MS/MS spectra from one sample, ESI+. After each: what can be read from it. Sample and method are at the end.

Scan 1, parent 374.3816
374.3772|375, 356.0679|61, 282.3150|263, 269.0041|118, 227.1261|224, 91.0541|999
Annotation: Ion C26H48N+, likely [M]+ of C26H48N; structure open. Likely class: Benzene and substituted derivatives. It comes off at 5.4 min.
Chance of each structure: benzyl-heptadecyl-dimethylazanium, CCCCCCCCCCCCCCCCC[N+](C)(C)Cc1ccccc1 as [M]+: 34%; N-benzylnonadecan-2-amine, CCCCCCCCCCCCCCCCCC(C)NCc1ccccc1 as [M+H]+: 8%; N-benzyl-N-methyloctadecan-1-amine, CCCCCCCCCCCCCCCCCCN(C)Cc1ccccc1 as [M+H]+: 8%; N-benzylnonadecan-1-amine, CCCCCCCCCCCCCCCCCCCNCc1ccccc1 as [M+H]+ (in silico): 4%; none of these: 46%
Annotated peaks: 91.0541 C7H7+; 282.3150 C19H40N+ (loss of C7H8); 374.3772 C26H48N+ precursor

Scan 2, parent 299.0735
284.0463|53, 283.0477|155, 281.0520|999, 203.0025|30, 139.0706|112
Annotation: Likely siloxane background ion. It comes off at 5.4 min.

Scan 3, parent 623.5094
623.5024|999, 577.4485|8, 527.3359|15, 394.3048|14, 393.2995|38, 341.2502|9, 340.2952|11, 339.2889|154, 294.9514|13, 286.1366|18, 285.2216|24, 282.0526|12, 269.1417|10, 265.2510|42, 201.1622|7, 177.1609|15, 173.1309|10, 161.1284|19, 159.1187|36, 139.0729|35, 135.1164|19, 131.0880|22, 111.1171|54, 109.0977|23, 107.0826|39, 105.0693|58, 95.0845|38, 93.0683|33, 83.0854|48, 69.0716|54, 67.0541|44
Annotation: Tentative composition C41H67O4+. This scan alone may not settle the call. It comes off at 5.4 min.
Annotated peaks: 67.0541 C5H7+; 83.0854 C6H11+; 95.0845 C7H11+; 105.0693 C8H9+; 111.1171 C8H15+; 135.1164 C10H15+; 265.2510 C18H33O+; 285.2216 C20H29O+; 339.2889 C21H39O3+; 393.2995 C24H41O4+; 623.5024 C41H67O4+ precursor

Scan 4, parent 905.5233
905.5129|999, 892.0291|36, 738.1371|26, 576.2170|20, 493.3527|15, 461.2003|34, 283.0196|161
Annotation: Probably PI 38:6, C47H79O13P, as [M+Na]+. It comes off at 5.5 min.

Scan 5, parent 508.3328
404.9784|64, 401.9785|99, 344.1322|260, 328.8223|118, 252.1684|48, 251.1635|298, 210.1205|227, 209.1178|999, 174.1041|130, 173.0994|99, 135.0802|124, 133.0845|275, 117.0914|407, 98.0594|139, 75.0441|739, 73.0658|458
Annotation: Ion C28H46NO7+, likely [M+NH4]+ of C28H42O7; structure open. This scan alone may not settle the call. It comes off at 5.5 min.
Annotated peaks: 73.0658 C4H9O+; 75.0441 C3H7O2+; 117.0914 C6H13O2+; 135.0802 C9H11O+; 174.1041 C12H14O+•; 209.1178 C12H17O3+; 251.1635 C15H23O3+

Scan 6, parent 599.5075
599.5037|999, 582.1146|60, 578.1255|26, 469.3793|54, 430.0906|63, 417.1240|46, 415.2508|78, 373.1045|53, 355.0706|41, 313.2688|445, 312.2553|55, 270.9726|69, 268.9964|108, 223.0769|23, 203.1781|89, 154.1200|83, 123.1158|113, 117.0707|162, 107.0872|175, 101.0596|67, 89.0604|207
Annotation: Tentative composition C39H67O4+. This scan alone may not settle the call. It comes off at 5.6 min.

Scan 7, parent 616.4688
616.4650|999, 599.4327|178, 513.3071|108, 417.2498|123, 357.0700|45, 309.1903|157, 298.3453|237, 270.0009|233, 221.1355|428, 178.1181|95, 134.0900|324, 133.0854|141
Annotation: Ion formula C30H66NO11+; adduct and structure open. This scan alone may not settle the call. It comes off at 5.6 min.

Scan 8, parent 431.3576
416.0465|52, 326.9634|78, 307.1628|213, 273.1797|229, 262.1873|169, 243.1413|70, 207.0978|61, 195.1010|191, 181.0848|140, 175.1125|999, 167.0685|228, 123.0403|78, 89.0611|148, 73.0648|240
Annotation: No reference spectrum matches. Tentative formulas, best first: C28H47O3+, score 0.26. It comes off at 5.7 min.

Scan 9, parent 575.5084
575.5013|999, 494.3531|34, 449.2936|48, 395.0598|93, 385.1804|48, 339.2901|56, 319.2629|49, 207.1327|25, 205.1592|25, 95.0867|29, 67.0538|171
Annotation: Tentative composition C37H67O4+. This scan alone may not settle the call. It comes off at 5.7 min.
Annotated peaks: 67.0538 C5H7+; 205.1592 C14H21O+; 319.2629 C21H35O2+; 339.2901 C21H39O3+; 575.5013 C37H67O4+ precursor

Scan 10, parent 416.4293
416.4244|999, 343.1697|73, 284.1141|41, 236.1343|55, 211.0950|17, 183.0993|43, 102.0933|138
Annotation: Tentative composition C29H54N+. This scan alone may not settle the call. It comes off at 5.7 min.

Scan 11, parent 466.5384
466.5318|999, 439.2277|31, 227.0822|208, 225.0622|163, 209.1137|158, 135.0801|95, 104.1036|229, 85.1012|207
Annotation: Ion formula C32H68N+; adduct and structure open. This scan alone may not settle the call. It comes off at 5.7 min.

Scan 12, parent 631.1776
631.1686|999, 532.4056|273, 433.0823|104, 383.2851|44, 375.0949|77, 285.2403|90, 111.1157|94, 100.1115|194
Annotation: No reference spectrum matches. No formula scored well. By mass alone: 111.1157 C8H15+, 100.1115 C6H14N+. It comes off at 5.8 min.

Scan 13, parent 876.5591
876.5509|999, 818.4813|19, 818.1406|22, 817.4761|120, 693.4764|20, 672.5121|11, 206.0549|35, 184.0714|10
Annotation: Tentative composition C50H80NNaO8P+. Likely class: Glycerophospholipids. It comes off at 5.9 min.
Annotated peaks: 206.0549 C5H14NNaO4P+; 817.4761 C47H71NaO8P+ (loss of C3H9N); 876.5509 C50H80NNaO8P+ precursor

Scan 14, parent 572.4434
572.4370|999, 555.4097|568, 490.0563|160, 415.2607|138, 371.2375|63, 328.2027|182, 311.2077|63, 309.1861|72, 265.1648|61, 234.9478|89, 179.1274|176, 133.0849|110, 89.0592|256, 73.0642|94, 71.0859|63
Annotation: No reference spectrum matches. No formula scored well. Precursor loses NH3 to 555.4097. By mass alone: 89.0592 C4H9O2+, 71.0859 C5H11+. It comes off at 5.9 min.

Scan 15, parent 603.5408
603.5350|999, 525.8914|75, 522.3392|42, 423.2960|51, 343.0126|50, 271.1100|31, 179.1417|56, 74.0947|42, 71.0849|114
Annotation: Tentative composition C39H71O4+. This scan alone may not settle the call. It comes off at 6.0 min.

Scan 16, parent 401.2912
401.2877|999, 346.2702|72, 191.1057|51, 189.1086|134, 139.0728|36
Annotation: Tentative composition C20H42NaO6+. Another ion of the same compound would help confirm this. It comes off at 6.0 min.

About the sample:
MS platform: 6560 Q-TOF LC/MS
Study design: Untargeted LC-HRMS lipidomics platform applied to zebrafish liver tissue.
Run type: pooled QC
Project: Lipidomics of zebrafish liver tissues
